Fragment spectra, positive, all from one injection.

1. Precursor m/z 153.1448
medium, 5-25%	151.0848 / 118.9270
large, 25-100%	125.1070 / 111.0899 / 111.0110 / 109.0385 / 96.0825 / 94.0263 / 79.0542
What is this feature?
Formula: undetermined. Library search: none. RT 5.7 min.

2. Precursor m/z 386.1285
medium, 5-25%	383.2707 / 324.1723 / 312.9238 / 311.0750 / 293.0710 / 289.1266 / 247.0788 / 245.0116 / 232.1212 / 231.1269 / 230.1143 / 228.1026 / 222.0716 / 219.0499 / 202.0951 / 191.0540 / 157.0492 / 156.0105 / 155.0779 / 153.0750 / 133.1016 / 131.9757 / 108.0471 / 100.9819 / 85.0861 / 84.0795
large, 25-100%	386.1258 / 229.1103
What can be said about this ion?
C18H20N5O3S+; most likely C18H19N5O3S as [M+H]+. No structure assigned. RT 5.0 min.
Fragment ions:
  386.1258 C18H20N5O3S+ precursor
  293.0710 C12H13N4O3S+ (C6H7N lost)
  247.0788 C14H15O2S+
  229.1103 C14H15NO2+•
  228.1026 C14H14NO2+
  222.0716 C12H14O2S+•
  219.0499 C9H7N4O3+
  156.0105 C6H6NO2S+
  133.1016 C10H13+
  131.9757 C3H2NO3S+
  108.0471 C3H10NOS+

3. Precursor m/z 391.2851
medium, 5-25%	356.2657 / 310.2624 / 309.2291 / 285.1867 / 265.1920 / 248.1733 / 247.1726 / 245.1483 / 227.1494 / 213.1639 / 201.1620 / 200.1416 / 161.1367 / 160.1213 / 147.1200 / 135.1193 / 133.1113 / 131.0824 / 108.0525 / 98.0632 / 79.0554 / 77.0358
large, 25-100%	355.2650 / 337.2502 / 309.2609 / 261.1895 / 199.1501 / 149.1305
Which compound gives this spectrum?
Ion formula C24H39O4+; adduct and structure open. Much of the strong signal is not assigned to this ion. RT 5.5 min.

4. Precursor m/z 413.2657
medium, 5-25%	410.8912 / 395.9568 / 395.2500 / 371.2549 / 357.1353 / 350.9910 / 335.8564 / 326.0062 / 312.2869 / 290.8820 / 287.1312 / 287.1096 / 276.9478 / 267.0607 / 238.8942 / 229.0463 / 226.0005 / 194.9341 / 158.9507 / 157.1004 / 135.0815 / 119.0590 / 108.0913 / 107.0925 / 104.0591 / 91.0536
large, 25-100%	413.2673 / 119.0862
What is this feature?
Best ion formula, uncertain: C24H38NaO4+. RT 5.5 min.

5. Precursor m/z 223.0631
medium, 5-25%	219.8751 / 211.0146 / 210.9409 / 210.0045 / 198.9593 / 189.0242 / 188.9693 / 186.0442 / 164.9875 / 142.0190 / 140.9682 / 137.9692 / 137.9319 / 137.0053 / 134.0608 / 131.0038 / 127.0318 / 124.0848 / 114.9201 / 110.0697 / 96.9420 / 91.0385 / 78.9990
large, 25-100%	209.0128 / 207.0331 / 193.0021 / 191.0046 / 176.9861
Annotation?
Best ion formula, uncertain: C9H19S3+. This scan alone may not settle the call. Much of the strong signal is not assigned to this ion. RT 4.5 min.

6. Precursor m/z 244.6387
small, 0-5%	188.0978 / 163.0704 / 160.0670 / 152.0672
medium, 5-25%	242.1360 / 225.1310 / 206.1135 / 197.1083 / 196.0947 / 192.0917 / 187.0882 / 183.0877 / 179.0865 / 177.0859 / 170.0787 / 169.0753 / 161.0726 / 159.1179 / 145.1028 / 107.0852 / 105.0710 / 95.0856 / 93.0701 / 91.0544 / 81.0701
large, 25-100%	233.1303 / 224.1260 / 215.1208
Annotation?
Formula: undetermined. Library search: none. RT 4.9 min.

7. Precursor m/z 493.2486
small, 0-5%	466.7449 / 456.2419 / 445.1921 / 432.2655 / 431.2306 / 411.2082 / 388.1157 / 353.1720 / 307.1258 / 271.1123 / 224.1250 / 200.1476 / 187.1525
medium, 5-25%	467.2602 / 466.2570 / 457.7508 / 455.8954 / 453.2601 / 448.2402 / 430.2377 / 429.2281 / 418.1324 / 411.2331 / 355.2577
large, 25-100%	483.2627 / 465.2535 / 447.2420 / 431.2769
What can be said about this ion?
Mass differences fit CO to 465.2535, CH2O2 to 447.2420. Formula candidates: C24H37N4O5S+ (65% of fragment height). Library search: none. RT 4.9 min.

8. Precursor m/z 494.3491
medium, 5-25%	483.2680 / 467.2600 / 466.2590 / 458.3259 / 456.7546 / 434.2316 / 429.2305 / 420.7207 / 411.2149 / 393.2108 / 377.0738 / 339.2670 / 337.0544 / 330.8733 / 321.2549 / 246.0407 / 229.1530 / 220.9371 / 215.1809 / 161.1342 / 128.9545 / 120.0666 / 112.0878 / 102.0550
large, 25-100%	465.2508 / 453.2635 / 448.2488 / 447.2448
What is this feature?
Ion formula C28H48NO6+; adduct and structure open. This scan alone may not settle the call. Much of the strong signal is not assigned to this ion. RT 5.0 min.

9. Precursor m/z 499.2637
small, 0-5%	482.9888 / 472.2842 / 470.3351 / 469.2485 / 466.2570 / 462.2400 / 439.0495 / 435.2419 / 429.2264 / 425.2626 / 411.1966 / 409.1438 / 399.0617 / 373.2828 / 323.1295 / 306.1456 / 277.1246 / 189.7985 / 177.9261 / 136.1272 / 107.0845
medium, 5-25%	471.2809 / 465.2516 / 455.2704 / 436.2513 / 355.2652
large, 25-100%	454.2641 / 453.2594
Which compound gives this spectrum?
Best ion formula, uncertain: C27H40NaO7+. This scan alone may not settle the call. RT 4.9 min.
Fragment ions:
  453.2594 C26H38NaO5+ (CH2O2 lost)
  355.2652 C24H35O2+

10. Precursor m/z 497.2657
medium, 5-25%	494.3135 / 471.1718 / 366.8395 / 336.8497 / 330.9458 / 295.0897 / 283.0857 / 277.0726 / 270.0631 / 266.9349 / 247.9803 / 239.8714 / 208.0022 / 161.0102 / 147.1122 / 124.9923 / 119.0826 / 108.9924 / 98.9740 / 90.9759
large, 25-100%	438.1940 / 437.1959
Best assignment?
Mass differences fit C3H9N to 438.1940. Small ions: 147.1122 C6H15N2O2+. Formula: undetermined. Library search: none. RT 5.5 min.

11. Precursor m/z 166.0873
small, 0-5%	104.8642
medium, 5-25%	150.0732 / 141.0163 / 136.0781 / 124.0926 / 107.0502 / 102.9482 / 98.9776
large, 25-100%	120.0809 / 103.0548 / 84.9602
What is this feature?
Ion formula C9H12NO2+; adduct and structure open. Much of the strong signal is not assigned to this ion. RT 5.4 min.

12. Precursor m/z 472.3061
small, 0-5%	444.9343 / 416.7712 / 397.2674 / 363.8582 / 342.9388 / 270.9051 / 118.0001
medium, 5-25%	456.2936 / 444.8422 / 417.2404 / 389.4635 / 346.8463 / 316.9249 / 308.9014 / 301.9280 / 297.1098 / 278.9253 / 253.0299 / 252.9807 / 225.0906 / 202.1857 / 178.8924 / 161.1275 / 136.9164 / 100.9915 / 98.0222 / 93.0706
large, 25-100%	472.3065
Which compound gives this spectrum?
Best ion formula, uncertain: C26H43NNaO5+. This scan alone may not settle the call. RT 5.1 min.

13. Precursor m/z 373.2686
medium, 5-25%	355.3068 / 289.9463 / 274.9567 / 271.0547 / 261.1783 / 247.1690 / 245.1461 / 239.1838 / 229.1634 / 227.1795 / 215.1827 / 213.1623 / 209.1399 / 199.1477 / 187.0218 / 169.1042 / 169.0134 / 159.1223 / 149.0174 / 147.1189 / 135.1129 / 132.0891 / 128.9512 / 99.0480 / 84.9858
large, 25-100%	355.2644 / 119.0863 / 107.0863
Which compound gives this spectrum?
Best ion formula, uncertain: C19H37N2O5+. This scan alone may not settle the call. Much of the strong signal is not assigned to this ion. RT 5.6 min.

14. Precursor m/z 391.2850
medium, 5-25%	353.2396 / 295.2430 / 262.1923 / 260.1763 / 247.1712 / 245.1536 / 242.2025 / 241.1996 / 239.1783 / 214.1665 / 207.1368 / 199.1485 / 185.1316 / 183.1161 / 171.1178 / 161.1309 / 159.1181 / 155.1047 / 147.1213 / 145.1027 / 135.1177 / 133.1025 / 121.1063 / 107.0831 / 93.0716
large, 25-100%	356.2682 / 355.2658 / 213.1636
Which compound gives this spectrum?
Ion formula C24H39O4+; adduct and structure open. This scan alone may not settle the call. RT 4.8 min.

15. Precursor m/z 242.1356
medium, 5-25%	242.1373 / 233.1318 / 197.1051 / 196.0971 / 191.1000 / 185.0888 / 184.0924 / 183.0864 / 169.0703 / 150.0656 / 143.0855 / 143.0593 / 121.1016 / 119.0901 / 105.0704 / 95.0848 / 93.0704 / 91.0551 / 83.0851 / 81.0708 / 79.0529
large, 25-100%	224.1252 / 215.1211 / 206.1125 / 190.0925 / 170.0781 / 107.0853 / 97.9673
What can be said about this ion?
Mass differences fit H2O to 224.1252. Small ions: 83.0851 C6H11+. Formula: undetermined. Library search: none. RT 4.9 min.

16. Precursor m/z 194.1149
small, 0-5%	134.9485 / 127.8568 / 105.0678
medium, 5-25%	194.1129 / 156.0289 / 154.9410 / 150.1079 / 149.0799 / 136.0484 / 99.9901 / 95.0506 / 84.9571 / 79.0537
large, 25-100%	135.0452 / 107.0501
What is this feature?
Formula: undetermined. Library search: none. RT 5.8 min.

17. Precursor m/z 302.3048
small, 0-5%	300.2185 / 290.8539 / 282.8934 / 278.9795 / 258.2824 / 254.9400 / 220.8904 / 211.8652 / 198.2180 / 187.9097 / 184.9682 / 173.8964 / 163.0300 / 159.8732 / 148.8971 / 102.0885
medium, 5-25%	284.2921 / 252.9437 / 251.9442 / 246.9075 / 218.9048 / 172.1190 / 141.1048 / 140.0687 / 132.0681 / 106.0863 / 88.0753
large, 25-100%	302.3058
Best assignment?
Best ion formula, uncertain: C18H40NO2+. RT 5.1 min.

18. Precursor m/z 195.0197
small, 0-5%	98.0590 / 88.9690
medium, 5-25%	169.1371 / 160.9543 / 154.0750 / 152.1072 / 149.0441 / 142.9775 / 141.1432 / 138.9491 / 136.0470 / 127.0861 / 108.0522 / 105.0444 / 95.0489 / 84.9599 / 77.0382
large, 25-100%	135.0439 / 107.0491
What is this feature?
Small ions: 77.0382 C6H5+. Formula candidates: C10H8ClO2+ (35% of fragment height). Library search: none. RT 5.4 min.

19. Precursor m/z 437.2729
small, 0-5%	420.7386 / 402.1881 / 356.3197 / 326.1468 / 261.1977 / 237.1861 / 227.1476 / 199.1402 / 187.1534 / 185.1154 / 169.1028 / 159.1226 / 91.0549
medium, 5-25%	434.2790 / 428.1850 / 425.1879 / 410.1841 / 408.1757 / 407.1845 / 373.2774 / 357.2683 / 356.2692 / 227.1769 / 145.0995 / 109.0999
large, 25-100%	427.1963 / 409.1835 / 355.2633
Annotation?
Best ion formula, uncertain: C25H41O4S+. This scan alone may not settle the call. Much of the strong signal is not assigned to this ion. RT 4.9 min.

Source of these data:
Source: Bifidobacterium longum
Acquired on: maXis
Study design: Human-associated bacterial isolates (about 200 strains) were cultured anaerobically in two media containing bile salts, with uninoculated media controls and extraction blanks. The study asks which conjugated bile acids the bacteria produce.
Sample metadata: medium: reinforced clostridial medium with bile salts; extract: methanol; method: polar C18 reverse phase, positive ESI, maXis Q-ToF; time: 72 h anaerobic incubation; material: bacterial culture; strain: Bifidobacterium longum subsp. longum 44B
Dataset: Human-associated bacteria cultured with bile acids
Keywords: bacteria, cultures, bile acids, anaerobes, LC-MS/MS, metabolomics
